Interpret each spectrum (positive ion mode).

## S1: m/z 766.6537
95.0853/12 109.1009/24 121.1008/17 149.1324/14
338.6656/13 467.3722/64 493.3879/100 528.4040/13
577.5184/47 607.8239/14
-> Best ion formula, uncertain: C46H88NO7+. It comes off at 9.6 min. Collision energy 35.
Peak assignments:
m/z 95.0853 C7H11+
m/z 109.1009 C8H13+
m/z 121.1008 C9H13+
m/z 149.1324 C11H17+
m/z 467.3722 C28H51O5+
m/z 493.3879 C30H53O5+
m/z 577.5184 C37H69O4+ (C9H19NO3 lost)

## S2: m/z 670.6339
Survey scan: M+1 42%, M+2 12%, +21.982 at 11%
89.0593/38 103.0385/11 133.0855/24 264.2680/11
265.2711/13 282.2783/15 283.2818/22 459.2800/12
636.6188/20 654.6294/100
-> The ion is C41H84NO5+. A better scan would help confirm this. Much of the strong signal is not assigned to this ion. It comes off at 9.6 min. Collision energy 35.

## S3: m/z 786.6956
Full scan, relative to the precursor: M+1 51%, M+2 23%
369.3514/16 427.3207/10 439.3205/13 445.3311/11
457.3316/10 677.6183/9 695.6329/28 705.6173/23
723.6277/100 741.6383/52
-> Ion C50H92NO5+, likely [M+NH4]+ of C50H88O5; structure open. It comes off at 9.6 min. Collision energy 35.
Peak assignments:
m/z 369.3514 C27H45+
m/z 427.3207 C28H43O3+
m/z 445.3311 C28H45O4+
m/z 695.6329 C47H83O3+ (C3H9NO2 lost)
m/z 705.6173 C48H81O3+ (C2H11NO2 lost)
m/z 723.6277 C48H83O4+ (C2H9NO lost)
m/z 741.6383 C48H85O5+ (C2H7N lost)

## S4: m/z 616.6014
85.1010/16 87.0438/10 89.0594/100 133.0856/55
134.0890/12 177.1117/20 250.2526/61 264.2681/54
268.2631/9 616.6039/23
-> Likely the lipid Cer 41:2;O2 (C41H79NO3, [M+H-H2O]+). This ion alone may not settle the call. The spectrum may be mixed. It comes off at 9.6 min. Collision energy 35.
Peak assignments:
m/z 85.1010 C6H13+
m/z 87.0438 C4H7O2+
m/z 250.2526 C17H32N+
m/z 264.2681 C18H34N+
m/z 268.2631 C17H34NO+
m/z 616.6039 precursor

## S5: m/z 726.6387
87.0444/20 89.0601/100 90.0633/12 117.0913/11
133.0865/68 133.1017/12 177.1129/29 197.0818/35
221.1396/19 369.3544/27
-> Small ions: 117.0913 C6H13O2+, 89.0601 C4H9O2+, 87.0444 C4H7O2+. The spectrum may be mixed. It comes off at 9.6 min. Collision energy 35.

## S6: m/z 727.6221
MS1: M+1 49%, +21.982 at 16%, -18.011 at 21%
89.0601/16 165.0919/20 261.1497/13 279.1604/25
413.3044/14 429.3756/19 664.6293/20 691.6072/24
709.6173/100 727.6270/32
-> Small ions: 89.0601 C4H9O2+. It comes off at 9.7 min. Collision energy 35.

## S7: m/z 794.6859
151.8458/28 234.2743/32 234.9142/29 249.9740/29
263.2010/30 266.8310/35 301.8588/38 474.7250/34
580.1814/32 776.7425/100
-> Best ion formula, uncertain: C48H92NO7+. A better scan would help confirm this. Much of the strong signal is not assigned to this ion. It comes off at 9.7 min. Collision energy 35.

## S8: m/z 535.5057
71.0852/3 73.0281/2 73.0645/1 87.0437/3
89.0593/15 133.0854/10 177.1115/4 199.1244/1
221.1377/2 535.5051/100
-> Small ions: 89.0593 C4H9O2+, 87.0437 C4H7O2+, 73.0645 C4H9O+, 73.0281 C3H5O2+, 71.0852 C5H11+. The spectrum may be mixed. It comes off at 9.7 min. Collision energy 35.

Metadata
Species: Homo sapiens
Mass spectrometer: Obitrap ID-X Tribrid
Sample: time: 219 days post-mortem; clinical group: deceased body donor; method: reversed-phase C18, positive ESI, lipidomics; material: tibial bone; decomposition stage: Skeletonised
Project: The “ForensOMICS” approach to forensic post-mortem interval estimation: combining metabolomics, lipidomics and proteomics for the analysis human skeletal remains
